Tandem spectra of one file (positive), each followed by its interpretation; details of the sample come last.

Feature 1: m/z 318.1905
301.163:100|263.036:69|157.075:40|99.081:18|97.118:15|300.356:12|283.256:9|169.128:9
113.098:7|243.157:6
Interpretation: Composition C15H28NO6+; not identified further. A better scan would help confirm this. RT = 5.3 min

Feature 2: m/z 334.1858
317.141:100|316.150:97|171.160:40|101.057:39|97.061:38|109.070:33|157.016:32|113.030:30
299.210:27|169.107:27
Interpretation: Composition C15H28NO7+; not identified further. A better scan would help confirm this. Some main peaks are unassigned, so the spectrum may be mixed. RT = 4.6 min

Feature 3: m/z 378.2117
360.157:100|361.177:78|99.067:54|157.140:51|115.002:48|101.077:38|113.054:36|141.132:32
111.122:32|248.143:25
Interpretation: Tentative composition C17H32NO8+. A better scan would help confirm this. Some main peaks are unassigned, so the spectrum may be mixed. RT = 4.8 min

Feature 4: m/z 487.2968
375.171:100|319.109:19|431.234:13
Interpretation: [M+H]+ of C29H43O4P; best candidate, uncertain: CC(C)(C)c1cc2c(c(C(C)(C)C)c1)OP(=O)(O)Oc1c(cc(C(C)(C)C)cc1C(C)(C)C)C2. RT = 4.9 min.
Candidates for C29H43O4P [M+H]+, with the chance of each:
- CC(C)(C)c1cc2c(c(C(C)(C)C)c1)OP(=O)(O)Oc1c(cc(C(C)(C)C)cc1C(C)(C)C)C2: 0.54
- CC(C)(C)c1ccc2c(C(C)(C)C)c1Cc1c(C(C)(C)C)ccc(c1C(C)(C)C)OP(=O)(O)O2: 0.04
- COP1(=O)Oc2c(cc(C(C)(C)C)cc2C(C)(C)C)-c2cc(C(C)(C)C)cc(C(C)(C)C)c2O1: 0.04
- CC(C)(C)c1cc2c(c(C(C)(C)C)c1)Cc1c(cc(C(C)(C)C)cc1C(C)(C)C)OP(=O)(O)O2: 0.04
- something else: 0.34
Peak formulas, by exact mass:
- 319.109 C17H20O4P+
- 375.171 C21H28O4P+
- 431.234 C25H36O4P+ (C4H8 lost)

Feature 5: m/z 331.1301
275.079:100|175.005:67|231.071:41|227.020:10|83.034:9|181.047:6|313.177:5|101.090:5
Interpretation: Tentative composition C18H15N6O+. Possibly formed in the source. RT = 4.7 min

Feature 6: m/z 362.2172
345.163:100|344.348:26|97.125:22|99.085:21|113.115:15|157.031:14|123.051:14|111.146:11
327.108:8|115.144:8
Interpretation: Tentative composition C17H32NO7+. A better scan would help confirm this. Some main peaks are unassigned, so the spectrum may be mixed. RT = 4.7 min

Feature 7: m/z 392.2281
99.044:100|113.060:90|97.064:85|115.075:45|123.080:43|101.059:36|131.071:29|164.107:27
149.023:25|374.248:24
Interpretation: Tentative composition C18H34NO8+. RT = 5.1 min.
Peak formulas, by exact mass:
- 97.064 C6H9O+
- 99.044 C5H7O2+
- 101.059 C5H9O2+
- 113.060 C6H9O2+
- 115.075 C6H11O2+
- 123.080 C8H11O+
- 131.071 C6H11O3+
- 149.023 C8H5O3+
- 164.107 C10H14NO+

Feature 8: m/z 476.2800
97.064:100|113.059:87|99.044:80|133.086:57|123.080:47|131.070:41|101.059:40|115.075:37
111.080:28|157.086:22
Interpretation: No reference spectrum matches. Formula candidates: C30H38NO4+ 0.20. Low-mass fragments fit 157.086 C8H13O3+, 133.086 C6H13O3+, 131.070 C6H11O3+, 123.080 C8H11O+, 115.075 C6H11O2+, 113.059 C6H9O2+, 111.080 C7H11O+, 101.059 C5H9O2+, 99.044 C5H7O2+, 97.064 C6H9O+. Often a marker: 133.086 (polyethylene glycol unit); isomers are possible. RT = 4.9 min

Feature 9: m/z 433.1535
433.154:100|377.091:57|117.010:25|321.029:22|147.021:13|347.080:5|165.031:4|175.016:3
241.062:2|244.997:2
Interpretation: Tentative composition C19H31O7P2+. RT = 4.5 min.
Candidates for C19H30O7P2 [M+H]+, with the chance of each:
- CC(C)(C)c1ccc(OP2(=O)OCC3(COP(=O)(O)C3)CO2)c(C(C)(C)C)c1 (in silico): 0.16
- something else: 0.84
Peak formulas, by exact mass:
- 147.021 C5H8O3P+
- 165.031 C5H10O4P+
- 175.016 C6H8O4P+
- 321.029 C11H15O7P2+
- 347.080 C14H21O6P2+ (C5H10O lost)
- 377.091 C15H23O7P2+ (C4H8 lost)
- 433.154 C19H31O7P2+ precursor

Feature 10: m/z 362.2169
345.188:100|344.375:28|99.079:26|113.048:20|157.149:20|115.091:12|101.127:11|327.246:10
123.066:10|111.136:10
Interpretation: Composition C17H32NO7+; not identified further. A better scan would help confirm this. RT = 4.8 min

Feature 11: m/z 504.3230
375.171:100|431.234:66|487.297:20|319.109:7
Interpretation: Tentative composition C29H47NO4P+. RT = 5.1 min.
Candidates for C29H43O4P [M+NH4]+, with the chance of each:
- CC(C)(C)c1cc2c(c(C(C)(C)C)c1)OP(=O)(O)Oc1c(cc(C(C)(C)C)cc1C(C)(C)C)C2: 0.47
- something else: 0.53
Peak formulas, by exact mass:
- 319.109 C17H20O4P+
- 375.171 C21H28O4P+
- 431.234 C25H36O4P+ (C4H11N lost)
- 487.297 C29H44O4P+ (NH3 lost)

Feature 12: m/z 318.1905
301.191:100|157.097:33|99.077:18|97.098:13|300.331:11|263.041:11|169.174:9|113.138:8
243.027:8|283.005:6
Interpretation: Composition C15H28NO6+; not identified further. A better scan would help confirm this. RT = 4.9 min

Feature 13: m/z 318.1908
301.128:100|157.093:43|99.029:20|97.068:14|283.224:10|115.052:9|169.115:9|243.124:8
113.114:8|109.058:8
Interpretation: Composition C15H28NO6+; not identified further. A better scan would help confirm this. Some main peaks are unassigned, so the spectrum may be mixed. RT = 4.6 min

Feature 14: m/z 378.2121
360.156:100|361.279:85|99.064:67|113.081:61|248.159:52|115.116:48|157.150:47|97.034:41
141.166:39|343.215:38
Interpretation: Tentative composition C17H32NO8+. A better scan would help confirm this. Some main peaks are unassigned, so the spectrum may be mixed. RT = 4.6 min

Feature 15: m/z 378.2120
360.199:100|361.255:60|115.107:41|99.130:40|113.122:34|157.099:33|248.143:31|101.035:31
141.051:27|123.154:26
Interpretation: Tentative composition C17H32NO8+. A better scan would help confirm this. Some main peaks are unassigned, so the spectrum may be mixed. RT = 5.3 min

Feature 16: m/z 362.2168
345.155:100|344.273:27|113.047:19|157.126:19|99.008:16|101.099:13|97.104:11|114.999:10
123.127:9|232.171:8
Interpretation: Composition C17H32NO7+; not identified further. A better scan would help confirm this. Some main peaks are unassigned, so the spectrum may be mixed. RT = 5.2 min

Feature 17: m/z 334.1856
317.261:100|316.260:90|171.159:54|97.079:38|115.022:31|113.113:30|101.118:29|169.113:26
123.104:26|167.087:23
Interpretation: Composition C15H28NO7+; not identified further. A better scan would help confirm this. Some main peaks are unassigned, so the spectrum may be mixed. RT = 5.3 min

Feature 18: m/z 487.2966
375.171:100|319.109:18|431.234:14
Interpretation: [M+H]+ of C29H43O4P; best candidate, uncertain: CC(C)(C)c1cc2c(c(C(C)(C)C)c1)OP(=O)(O)Oc1c(cc(C(C)(C)C)cc1C(C)(C)C)C2. Likely class: Organic phosphoric acids and derivatives. RT = 5.2 min.
Candidates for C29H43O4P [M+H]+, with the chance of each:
- CC(C)(C)c1cc2c(c(C(C)(C)C)c1)OP(=O)(O)Oc1c(cc(C(C)(C)C)cc1C(C)(C)C)C2: 0.54
- CC(C)(C)c1ccc2c(C(C)(C)C)c1Cc1c(C(C)(C)C)ccc(c1C(C)(C)C)OP(=O)(O)O2: 0.04
- COP1(=O)Oc2c(cc(C(C)(C)C)cc2C(C)(C)C)-c2cc(C(C)(C)C)cc(C(C)(C)C)c2O1: 0.04
- CC(C)(C)c1cc2c(c(C(C)(C)C)c1)Cc1c(cc(C(C)(C)C)cc1C(C)(C)C)OP(=O)(O)O2: 0.04
- something else: 0.34
Peak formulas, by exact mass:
- 319.109 C17H20O4P+
- 375.171 C21H28O4P+
- 431.234 C25H36O4P+ (C4H8 lost)

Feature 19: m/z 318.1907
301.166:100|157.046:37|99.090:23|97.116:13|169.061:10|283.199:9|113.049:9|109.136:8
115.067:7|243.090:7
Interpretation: Composition C15H28NO6+; not identified further. A better scan would help confirm this. RT = 4.8 min

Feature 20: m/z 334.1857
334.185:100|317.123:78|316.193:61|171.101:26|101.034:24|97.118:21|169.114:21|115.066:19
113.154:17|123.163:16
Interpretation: Composition C15H28NO7+; not identified further. A better scan would help confirm this. Some main peaks are unassigned, so the spectrum may be mixed. RT = 4.7 min

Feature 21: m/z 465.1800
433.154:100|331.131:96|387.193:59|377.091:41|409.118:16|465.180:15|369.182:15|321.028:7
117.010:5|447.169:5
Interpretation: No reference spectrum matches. Formula candidates: C20H35O8P2+ 0.58. Top candidate: [M+H]+ of C20H34O8P2. Assuming C20H35O8P2+: fragment formulas: 447.169 C20H33O7P2+, 433.154 C19H31O7P2+, 409.118 C16H27O8P2+, 377.091 C15H23O7P2+, 369.182 C19H30O5P+, 321.028 C11H15O7P2+. Neutral losses: CH4O to 433.154, C4H8 to 409.118. RT = 4.6 min

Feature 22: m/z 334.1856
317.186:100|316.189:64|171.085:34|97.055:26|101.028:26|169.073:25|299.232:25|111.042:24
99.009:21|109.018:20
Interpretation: Composition C15H28NO7+; not identified further. A better scan would help confirm this. Some main peaks are unassigned, so the spectrum may be mixed. RT = 4.9 min

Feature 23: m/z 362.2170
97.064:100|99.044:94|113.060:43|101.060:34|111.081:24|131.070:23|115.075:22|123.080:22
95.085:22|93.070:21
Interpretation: C17H32NO7+; most likely C17H28O7 as [M+NH4]+. No structure assigned. RT = 5.3 min.
Peak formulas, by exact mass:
- 93.070 C7H9+
- 95.085 C7H11+
- 97.064 C6H9O+
- 99.044 C5H7O2+
- 101.060 C5H9O2+
- 111.081 C7H11O+
- 113.060 C6H9O2+
- 115.075 C6H11O2+
- 123.080 C8H11O+
- 131.070 C6H11O3+

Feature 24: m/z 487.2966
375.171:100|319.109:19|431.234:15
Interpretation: [M+H]+ of C29H43O4P; best candidate, uncertain: CC(C)(C)c1cc2c(c(C(C)(C)C)c1)OP(=O)(O)Oc1c(cc(C(C)(C)C)cc1C(C)(C)C)C2. RT = 5.1 min.
Candidates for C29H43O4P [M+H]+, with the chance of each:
- CC(C)(C)c1cc2c(c(C(C)(C)C)c1)OP(=O)(O)Oc1c(cc(C(C)(C)C)cc1C(C)(C)C)C2: 0.54
- CC(C)(C)c1ccc2c(C(C)(C)C)c1Cc1c(C(C)(C)C)ccc(c1C(C)(C)C)OP(=O)(O)O2: 0.04
- COP1(=O)Oc2c(cc(C(C)(C)C)cc2C(C)(C)C)-c2cc(C(C)(C)C)cc(C(C)(C)C)c2O1: 0.04
- CC(C)(C)c1cc2c(c(C(C)(C)C)c1)Cc1c(cc(C(C)(C)C)cc1C(C)(C)C)OP(=O)(O)O2: 0.04
- something else: 0.34
Peak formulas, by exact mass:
- 319.109 C17H20O4P+
- 375.171 C21H28O4P+
- 431.234 C25H36O4P+ (C4H8 lost)

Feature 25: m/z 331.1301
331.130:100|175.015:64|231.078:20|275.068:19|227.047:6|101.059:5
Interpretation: Tentative composition C15H24O6P+. RT = 4.6 min.
Candidates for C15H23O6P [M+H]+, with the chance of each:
- CCCCOP(=O)(OCC1(CO)COC1)Oc1ccccc1 (in silico): 0.15
- something else: 0.85
Peak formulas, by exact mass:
- 101.059 C5H9O2+
- 175.015 C6H8O4P+
- 227.047 C10H12O4P+
- 231.078 C10H16O4P+
- 275.068 C11H16O6P+ (C4H8 lost)
- 331.130 C15H24O6P+ precursor

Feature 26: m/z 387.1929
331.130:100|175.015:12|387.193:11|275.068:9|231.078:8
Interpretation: Tentative composition C22H23N6O+. Possibly formed in the source. RT = 4.6 min.
Peak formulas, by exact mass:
- 331.130 C18H15N6O+ (C4H8 lost)
- 387.193 C22H23N6O+ precursor

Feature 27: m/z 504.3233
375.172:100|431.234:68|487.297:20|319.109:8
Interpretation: Tentative composition C29H47NO4P+. RT = 5.3 min.
Candidates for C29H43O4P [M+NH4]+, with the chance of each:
- CC(C)(C)c1cc2c(c(C(C)(C)C)c1)OP(=O)(O)Oc1c(cc(C(C)(C)C)cc1C(C)(C)C)C2: 0.47
- something else: 0.53
Peak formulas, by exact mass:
- 319.109 C17H20O4P+
- 375.172 C21H28O4P+
- 431.234 C25H36O4P+ (C4H11N lost)
- 487.297 C29H44O4P+ (NH3 lost)

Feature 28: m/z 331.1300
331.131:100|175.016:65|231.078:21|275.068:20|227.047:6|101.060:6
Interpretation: Tentative composition C15H24O6P+. RT = 4.5 min.
Candidates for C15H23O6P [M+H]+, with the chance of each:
- CCCCOP(=O)(OCC1(CO)COC1)Oc1ccccc1 (in silico): 0.15
- something else: 0.85
Peak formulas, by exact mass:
- 101.060 C5H9O2+
- 175.016 C6H8O4P+
- 227.047 C10H12O4P+
- 231.078 C10H16O4P+
- 275.068 C11H16O6P+ (C4H8 lost)
- 331.131 C15H24O6P+ precursor

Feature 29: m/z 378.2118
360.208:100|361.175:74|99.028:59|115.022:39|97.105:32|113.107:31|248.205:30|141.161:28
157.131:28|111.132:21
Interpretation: Tentative composition C17H32NO8+. A better scan would help confirm this. RT = 5.2 min

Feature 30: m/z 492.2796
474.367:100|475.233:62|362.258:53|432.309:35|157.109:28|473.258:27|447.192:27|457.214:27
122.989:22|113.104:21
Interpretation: Composition C23H42NO10+; not identified further. A better scan would help confirm this. RT = 4.8 min

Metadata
Species: Homo sapiens
Instrument: LTQ Velos ETD
Study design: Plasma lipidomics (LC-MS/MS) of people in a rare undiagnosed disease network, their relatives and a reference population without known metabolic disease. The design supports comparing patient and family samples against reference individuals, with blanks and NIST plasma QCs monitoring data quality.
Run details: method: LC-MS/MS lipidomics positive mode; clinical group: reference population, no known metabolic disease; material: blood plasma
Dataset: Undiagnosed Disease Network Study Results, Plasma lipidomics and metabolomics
